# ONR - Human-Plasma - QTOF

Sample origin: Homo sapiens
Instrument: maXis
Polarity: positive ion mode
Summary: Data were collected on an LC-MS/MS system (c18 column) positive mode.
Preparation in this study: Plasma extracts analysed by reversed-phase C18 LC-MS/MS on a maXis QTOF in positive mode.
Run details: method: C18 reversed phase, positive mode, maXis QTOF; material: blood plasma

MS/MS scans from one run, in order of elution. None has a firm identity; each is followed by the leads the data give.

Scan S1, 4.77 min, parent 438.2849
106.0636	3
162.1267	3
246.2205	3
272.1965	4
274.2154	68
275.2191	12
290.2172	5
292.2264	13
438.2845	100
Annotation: Ion formula probably C24H40NO6+. Confidence 0.57.

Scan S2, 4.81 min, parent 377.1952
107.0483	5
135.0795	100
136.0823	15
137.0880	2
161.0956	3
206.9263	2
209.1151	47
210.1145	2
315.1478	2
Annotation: [M+H]+ of C21H28O6, probably Bisphenol A bis(2,3-dihydroxypropyl) ether, CC(C)(c1ccc(OCC(O)CO)cc1)c1ccc(OCC(O)CO)cc1. Class: Benzene and substituted derivatives. Confidence 0.85.
Structure candidates for C21H28O6 [M+H]+, most likely first: Bisphenol A bis(2,3-dihydroxypropyl) ether, CC(C)(c1ccc(OCC(O)CO)cc1)c1ccc(OCC(O)CO)cc1 (0.85) | something else (0.15)

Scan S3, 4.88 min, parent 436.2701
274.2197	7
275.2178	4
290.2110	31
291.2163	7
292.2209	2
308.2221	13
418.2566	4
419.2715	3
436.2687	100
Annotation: C24H38NO6+; most likely C24H37NO6 as [M+H]+. No structure assigned. This scan alone may not settle the call. Confidence 0.71.

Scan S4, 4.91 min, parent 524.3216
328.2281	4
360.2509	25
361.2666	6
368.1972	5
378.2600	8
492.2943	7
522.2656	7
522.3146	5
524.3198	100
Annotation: C28H46NO8+; most likely C28H45NO8 as [M+H]+. No structure assigned. This scan alone may not settle the call. Confidence 0.82.

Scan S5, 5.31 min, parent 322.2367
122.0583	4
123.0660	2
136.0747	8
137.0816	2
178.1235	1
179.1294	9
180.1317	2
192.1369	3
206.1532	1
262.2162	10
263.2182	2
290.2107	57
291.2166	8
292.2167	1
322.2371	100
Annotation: [M+H]+ of C19H31NO3; a weak lead is methyl 12-(5-hydroxy-6-methyl-2-pyridinyl)dodecanoate, COC(=O)CCCCCCCCCCCc1ccc(O)c(C)n1 or something close to it. Confidence 0.50.
Structure candidates for C19H31NO3 [M+H]+, most likely first: methyl 12-(5-hydroxy-6-methyl-2-pyridinyl)dodecanoate, COC(=O)CCCCCCCCCCCc1ccc(O)c(C)n1 (0.27) | something else (0.73)

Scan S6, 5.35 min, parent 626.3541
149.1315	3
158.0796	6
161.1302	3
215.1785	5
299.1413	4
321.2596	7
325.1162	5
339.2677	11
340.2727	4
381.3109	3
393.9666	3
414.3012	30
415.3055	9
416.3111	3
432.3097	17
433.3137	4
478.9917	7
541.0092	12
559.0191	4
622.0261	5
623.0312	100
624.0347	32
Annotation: C32H52NO11+; most likely C32H51NO11 as [M+H]+. No structure assigned. Some main peaks are unassigned, so the spectrum may be mixed.

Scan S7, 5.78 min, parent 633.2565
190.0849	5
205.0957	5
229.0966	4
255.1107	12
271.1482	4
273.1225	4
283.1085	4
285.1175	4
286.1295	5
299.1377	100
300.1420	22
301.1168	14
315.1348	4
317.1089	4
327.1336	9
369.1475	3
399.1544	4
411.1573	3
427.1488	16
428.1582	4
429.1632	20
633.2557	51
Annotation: Fragments: 255.1107 C15H15N2O2+, 205.0957 C11H13N2O2+. Ion formula probably C33H37N4O9+. Confidence 0.66.

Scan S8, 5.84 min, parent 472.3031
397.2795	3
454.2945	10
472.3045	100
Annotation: Composition C26H43NNaO5+; not identified further. This scan alone may not settle the call.

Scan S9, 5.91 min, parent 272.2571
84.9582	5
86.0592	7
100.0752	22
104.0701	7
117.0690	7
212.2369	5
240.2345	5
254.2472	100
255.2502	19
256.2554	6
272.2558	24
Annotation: Fragments: 254.2472 C16H32NO+, 212.2369 C14H30N+, 104.0701 C4H10NO2+, 100.0752 C5H10NO+, 86.0592 C4H8NO+. C16H34NO2+; most likely C16H33NO2 as [M+H]+. No structure assigned. Confidence 0.79.
Structure candidates for C16H33NO2 [M+H]+, most likely first: CCCCCCCCCCCCN1CCOC(O)C1 (in silico) (0.11) | something else (0.89)

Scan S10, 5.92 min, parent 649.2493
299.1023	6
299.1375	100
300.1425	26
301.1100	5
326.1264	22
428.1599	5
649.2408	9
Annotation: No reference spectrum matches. Candidate ion formulas, none certain: C32H41O14+ (score 0.23, explains 100%).

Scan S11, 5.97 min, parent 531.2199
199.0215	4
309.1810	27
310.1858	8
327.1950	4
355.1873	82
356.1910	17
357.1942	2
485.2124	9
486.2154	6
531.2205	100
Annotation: C26H36NaO10+; most likely C26H36O10 as [M+Na]+. No structure assigned. Confidence 0.90.

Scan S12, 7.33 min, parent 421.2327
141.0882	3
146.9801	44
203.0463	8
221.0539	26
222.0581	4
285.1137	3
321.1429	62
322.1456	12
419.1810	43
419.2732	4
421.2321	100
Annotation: C18H39NaO7P+; most likely C18H39O7P as [M+Na]+. No structure assigned. Class: Organic phosphoric acids and derivatives. This scan alone may not settle the call. Confidence 0.93.
Structure candidates for C18H39O7P [M+Na]+, most likely first: Tri(butoxyethyl)phosphate, CCCCOCCOP(=O)(OCCOCCCC)OCCOCCCC (0.16) | something else (0.84)

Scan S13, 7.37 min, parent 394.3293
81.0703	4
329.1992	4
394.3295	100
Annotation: Ion formula probably C22H45NNaO3+. This ion alone may not settle the call.

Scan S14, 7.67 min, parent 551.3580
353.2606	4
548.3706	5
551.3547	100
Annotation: Ion formula probably C29H52NaO8+. This ion alone may not settle the call.

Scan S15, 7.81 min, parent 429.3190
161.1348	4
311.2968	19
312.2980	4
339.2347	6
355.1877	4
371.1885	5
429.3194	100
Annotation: Ion formula probably C24H45O6+. This scan alone may not settle the call.

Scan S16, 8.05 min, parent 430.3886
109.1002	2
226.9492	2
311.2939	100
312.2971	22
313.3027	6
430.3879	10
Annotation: [M]+ of C25H52NO4; a weak lead is bis(2-hydroxyethyl)-methyl-(2-octadecanoyloxyethyl)azanium, CCCCCCCCCCCCCCCCCC(=O)OCC[N+](C)(CCO)CCO or something close to it. Confidence 0.62.
Structure candidates, most likely first: bis(2-hydroxyethyl)-methyl-(2-octadecanoyloxyethyl)azanium, CCCCCCCCCCCCCCCCCC(=O)OCC[N+](C)(CCO)CCO as [M]+ (0.62) | 2-(2-prop-2-enoxyethoxy)ethyl octadecanoate, C=CCOCCOCCOC(=O)CCCCCCCCCCCCCCCCC as [M+NH4]+ (0.04) | 2-[2-[2-(methylamino)ethoxy]ethoxy]ethyl octadecanoate, CCCCCCCCCCCCCCCCCC(=O)OCCOCCOCCNC as [M+H]+ (0.03) | something else (0.31)

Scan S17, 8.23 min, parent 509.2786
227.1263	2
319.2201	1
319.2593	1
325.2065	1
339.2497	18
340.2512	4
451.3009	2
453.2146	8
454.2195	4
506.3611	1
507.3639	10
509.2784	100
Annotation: Ion formula probably C29H43NaO4P+. This ion alone may not settle the call.

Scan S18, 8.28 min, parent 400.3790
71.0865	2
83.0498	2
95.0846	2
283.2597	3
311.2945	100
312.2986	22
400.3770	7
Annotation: Ion formula probably C24H50NO3+. Confidence 0.86.
Structure candidates for C24H50NO3 [M]+, most likely first: 2-hydroxyethyl-dimethyl-(2-octadecanoyloxyethyl)azanium, CCCCCCCCCCCCCCCCCC(=O)OCC[N+](C)(C)CCO (0.45) | something else (0.55)

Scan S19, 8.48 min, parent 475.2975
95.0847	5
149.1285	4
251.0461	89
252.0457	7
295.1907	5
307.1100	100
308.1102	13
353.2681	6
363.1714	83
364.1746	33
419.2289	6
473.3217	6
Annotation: Peaks explained: 419.2289 C24H36O4P+, 363.1714 C20H28O4P+, 307.1100 C16H20O4P+, 95.0847 C7H11+. C28H44O4P+; most likely C28H43O4P as [M+H]+. No structure assigned. Class: Organic phosphoric acids and derivatives. Confidence 0.90.
Structure candidates for C28H43O4P [M+H]+, most likely first: bis(2,4-ditert-butylphenyl) hydrogen phosphate, CC(C)(C)c1ccc(OP(=O)(O)Oc2ccc(C(C)(C)C)cc2C(C)(C)C)c(C(C)(C)C)c1 (0.30) | bis(2,6-ditert-butylphenyl) hydrogen phosphate, CC(C)(C)c1cccc(C(C)(C)C)c1OP(=O)(O)Oc1c(C(C)(C)C)cccc1C(C)(C)C (0.07) | CC(C)(C)CC(C)(C)c1ccc(OP(=O)(O)Oc2ccc(C(C)(C)CC(C)(C)C)cc2)cc1 (0.04) | bis(3,5-ditert-butylphenyl) hydrogen phosphate, CC(C)(C)c1cc(OP(=O)(O)Oc2cc(C(C)(C)C)cc(C(C)(C)C)c2)cc(C(C)(C)C)c1 (0.03) | something else (0.56)

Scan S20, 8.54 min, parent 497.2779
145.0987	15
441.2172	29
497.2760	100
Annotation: C24H41N4O5S+; most likely C24H40N4O5S as [M+H]+. No structure assigned. This scan alone may not settle the call. Confidence 0.73.
Structure candidates for C24H40N4O5S [M+H]+, most likely first: Cc1c(C)c(S(=O)(=O)NC(N)=NCCCC(N)C(=O)OC(C)(C)C)c(C)c2c1OC(C)(C)CC2 (0.37) | Cc1c(C)c(S(=O)(=O)NC(N)=NCCCCNC(=O)OC(C)(C)C)c(C)c2c1OC(C)(C)CC2 (0.04) | something else (0.59)

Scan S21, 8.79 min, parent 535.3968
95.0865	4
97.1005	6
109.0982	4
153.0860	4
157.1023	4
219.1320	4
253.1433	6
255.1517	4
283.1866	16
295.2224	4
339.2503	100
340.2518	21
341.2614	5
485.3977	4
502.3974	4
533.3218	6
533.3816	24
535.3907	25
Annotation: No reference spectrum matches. Candidate ion formulas, none certain: C30H56NaO6+ (score 0.08, explains 91%). Low-mass fragments fit 97.1005 C7H13+.

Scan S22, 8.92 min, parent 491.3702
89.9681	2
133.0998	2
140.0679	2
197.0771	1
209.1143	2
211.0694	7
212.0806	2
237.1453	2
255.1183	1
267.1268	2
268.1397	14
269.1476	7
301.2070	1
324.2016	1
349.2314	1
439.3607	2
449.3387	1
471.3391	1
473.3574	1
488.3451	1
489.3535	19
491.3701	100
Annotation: Ion formula probably C30H51O5+. This scan alone may not settle the call.
